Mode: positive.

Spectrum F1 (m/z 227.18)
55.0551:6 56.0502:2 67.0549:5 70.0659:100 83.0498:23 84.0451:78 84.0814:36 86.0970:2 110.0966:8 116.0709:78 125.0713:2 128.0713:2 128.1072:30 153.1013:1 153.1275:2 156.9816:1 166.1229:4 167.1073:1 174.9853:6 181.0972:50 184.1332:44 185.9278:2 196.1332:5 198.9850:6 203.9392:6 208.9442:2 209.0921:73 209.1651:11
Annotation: Unknown. RT 49 s.

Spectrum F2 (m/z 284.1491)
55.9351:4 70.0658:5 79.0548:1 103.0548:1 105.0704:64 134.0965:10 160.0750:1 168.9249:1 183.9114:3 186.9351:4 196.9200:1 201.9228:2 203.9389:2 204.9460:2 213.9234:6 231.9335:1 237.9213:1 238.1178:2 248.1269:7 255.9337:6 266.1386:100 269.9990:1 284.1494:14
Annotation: Fragments with one fitting formula: 134.0965 C9H12N+, 105.0704 C8H9+. RT 58 s.

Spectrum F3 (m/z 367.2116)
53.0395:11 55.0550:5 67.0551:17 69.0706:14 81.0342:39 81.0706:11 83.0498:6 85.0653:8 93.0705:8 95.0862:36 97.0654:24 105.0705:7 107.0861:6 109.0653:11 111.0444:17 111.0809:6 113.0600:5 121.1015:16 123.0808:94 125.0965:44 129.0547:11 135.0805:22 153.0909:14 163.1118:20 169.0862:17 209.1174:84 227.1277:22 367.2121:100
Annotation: Fragments with one fitting formula: 169.0862 C9H13O3+, 163.1118 C11H15O+, 135.0805 C9H11O+, 129.0547 C6H9O3+, 125.0965 C8H13O+, 123.0808 C8H11O+, 121.1015 C9H13+, 113.0600 C6H9O2+, 111.0809 C7H11O+, 111.0444 C6H7O2+, 109.0653 C7H9O+, 107.0861 C8H11+, 105.0705 C8H9+, 97.0654 C6H9O+, 85.0653 C5H9O+. RT 188 s.

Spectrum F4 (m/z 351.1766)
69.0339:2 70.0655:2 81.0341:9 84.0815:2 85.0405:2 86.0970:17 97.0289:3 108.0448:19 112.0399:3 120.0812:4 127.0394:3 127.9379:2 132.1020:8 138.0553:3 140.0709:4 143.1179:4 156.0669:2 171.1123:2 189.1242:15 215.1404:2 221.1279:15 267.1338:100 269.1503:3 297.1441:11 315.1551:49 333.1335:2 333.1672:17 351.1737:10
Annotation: Fragments with one fitting formula: 132.1020 C6H14NO2+, 108.0448 C6H6NO+, 86.0970 C5H12N+. Often a marker: 86.0970 (leucine or isoleucine immonium); isomers are possible. RT 49 s.

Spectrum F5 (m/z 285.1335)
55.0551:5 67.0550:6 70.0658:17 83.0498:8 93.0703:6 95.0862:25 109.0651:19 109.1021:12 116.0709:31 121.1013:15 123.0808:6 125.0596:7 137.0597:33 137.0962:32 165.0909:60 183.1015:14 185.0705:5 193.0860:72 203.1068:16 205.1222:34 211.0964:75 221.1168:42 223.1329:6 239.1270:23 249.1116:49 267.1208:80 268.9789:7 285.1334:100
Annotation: Fragments with one fitting formula: 137.0962 C9H13O+, 125.0596 C7H9O2+, 123.0808 C8H11O+, 121.1013 C9H13+, 116.0709 C5H10NO2+, 109.0651 C7H9O+, 95.0862 C7H11+, 93.0703 C7H9+. RT 133 s.

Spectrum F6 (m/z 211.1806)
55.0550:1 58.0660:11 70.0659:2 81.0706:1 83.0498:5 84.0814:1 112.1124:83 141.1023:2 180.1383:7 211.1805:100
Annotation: Fragments with one fitting formula: 112.1124 C7H14N+. RT 90 s.

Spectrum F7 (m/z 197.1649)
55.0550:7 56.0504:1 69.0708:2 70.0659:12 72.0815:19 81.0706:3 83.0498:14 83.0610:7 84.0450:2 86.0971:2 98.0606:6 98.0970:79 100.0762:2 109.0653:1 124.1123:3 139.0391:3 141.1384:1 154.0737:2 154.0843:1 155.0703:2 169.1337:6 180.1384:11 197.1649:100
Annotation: Fragments with one fitting formula: 169.1337 C9H17N2O+, 98.0970 C6H12N+, 98.0606 C5H8NO+, 83.0610 C4H7N2+. RT 94 s.

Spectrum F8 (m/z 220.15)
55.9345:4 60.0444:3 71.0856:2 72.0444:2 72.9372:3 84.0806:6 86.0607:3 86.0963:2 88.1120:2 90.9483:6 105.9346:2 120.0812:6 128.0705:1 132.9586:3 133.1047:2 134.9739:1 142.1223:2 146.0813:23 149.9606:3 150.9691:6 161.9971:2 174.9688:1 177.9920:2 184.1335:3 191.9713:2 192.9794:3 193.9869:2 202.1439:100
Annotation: Not annotated. RT 39 s.

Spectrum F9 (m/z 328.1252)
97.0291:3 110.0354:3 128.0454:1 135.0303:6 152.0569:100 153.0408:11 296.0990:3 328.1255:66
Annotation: Fragments with one fitting formula: 135.0303 C5H3N4O+. RT 19 s.

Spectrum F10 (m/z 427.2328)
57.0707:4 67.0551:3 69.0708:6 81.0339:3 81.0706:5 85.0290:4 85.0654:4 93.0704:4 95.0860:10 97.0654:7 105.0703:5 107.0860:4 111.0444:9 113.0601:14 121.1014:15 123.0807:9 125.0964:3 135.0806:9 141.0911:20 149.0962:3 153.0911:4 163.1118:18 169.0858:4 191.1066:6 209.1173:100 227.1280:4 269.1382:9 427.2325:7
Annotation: Fragments with one fitting formula: 163.1118 C11H15O+, 141.0911 C8H13O2+, 135.0806 C9H11O+, 123.0807 C8H11O+, 121.1014 C9H13+, 113.0601 C6H9O2+, 111.0444 C6H7O2+, 97.0654 C6H9O+, 95.0860 C7H11+. RT 199 s.

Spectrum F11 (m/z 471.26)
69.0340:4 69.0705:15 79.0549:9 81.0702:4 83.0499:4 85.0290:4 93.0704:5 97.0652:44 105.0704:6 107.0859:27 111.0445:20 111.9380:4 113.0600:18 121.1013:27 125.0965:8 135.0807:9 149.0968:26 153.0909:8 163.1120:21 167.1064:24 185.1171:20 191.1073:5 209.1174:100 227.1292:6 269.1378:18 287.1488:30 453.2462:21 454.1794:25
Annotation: Fragments with one fitting formula: 163.1120 C11H15O+, 149.0968 C10H13O+, 135.0807 C9H11O+, 125.0965 C8H13O+, 121.1013 C9H13+, 113.0600 C6H9O2+, 111.0445 C6H7O2+, 107.0859 C8H11+, 105.0704 C8H9+, 97.0652 C6H9O+, 93.0704 C7H9+. RT 208 s.

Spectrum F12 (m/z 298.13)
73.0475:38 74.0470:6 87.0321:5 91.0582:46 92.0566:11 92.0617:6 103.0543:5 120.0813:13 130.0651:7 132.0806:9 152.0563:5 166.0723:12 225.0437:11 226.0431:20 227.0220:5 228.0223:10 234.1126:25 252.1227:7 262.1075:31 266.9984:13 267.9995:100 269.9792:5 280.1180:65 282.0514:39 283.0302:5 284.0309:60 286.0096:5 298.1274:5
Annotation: Fragments with one fitting formula: 166.0723 C6H8N5O+, 132.0806 C9H10N+, 130.0651 C9H8N+, 120.0813 C8H10N+, 103.0543 C8H7+. RT 46 s.

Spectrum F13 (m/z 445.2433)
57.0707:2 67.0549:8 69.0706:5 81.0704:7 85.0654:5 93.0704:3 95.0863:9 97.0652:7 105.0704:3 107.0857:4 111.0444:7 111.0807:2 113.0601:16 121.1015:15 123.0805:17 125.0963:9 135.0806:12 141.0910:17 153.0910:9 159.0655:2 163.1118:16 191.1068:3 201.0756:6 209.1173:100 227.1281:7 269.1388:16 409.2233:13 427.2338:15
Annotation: Fragments with one fitting formula: 163.1118 C11H15O+, 141.0910 C8H13O2+, 135.0806 C9H11O+, 125.0963 C8H13O+, 123.0805 C8H11O+, 121.1015 C9H13+, 113.0601 C6H9O2+, 111.0444 C6H7O2+, 97.0652 C6H9O+, 81.0704 C6H9+. RT 200 s.

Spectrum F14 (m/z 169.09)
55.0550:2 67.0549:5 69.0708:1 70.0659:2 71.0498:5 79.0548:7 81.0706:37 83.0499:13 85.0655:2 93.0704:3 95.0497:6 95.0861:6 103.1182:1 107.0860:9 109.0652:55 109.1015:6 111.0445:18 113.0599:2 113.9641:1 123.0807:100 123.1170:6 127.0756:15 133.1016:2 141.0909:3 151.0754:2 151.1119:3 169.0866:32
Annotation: No confident match or formula. RT 158 s.

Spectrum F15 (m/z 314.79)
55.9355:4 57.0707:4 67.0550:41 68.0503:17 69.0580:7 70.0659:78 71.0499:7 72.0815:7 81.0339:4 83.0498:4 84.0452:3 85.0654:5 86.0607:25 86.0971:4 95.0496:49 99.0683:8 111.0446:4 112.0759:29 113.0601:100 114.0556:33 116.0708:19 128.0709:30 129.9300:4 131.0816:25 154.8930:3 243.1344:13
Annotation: Fragments with one fitting formula: 114.0556 C5H8NO2+, 113.0601 C6H9O2+, 112.0759 C6H10NO+, 95.0496 C6H7O+, 85.0654 C5H9O+. RT 102 s.

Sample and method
Species: Botrytis cinerea
Acquired on: Q Exactive Plus
Preparation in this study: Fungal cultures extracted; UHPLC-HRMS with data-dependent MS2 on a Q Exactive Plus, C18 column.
Method: UHPLC-HRMS ddMS2 C18 Q Exactive Plus
Study: environmental fungi dataset 01
